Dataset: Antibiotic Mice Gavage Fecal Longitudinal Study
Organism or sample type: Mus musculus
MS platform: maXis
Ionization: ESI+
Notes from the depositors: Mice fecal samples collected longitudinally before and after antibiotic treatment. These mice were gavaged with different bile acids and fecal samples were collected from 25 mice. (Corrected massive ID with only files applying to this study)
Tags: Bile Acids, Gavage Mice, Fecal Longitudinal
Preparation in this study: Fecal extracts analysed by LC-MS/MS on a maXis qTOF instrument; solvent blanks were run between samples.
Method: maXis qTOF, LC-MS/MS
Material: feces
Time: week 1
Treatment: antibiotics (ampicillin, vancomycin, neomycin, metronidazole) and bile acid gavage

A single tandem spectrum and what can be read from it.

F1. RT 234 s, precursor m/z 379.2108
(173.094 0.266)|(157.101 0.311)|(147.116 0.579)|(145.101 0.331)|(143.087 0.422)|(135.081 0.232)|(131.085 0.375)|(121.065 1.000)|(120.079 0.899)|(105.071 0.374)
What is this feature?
Fragments with one fitting formula: 157.101 C12H13+, 145.101 C11H13+, 135.081 C9H11O+, 131.085 C10H11+, 121.065 C8H9O+, 105.071 C8H9+.
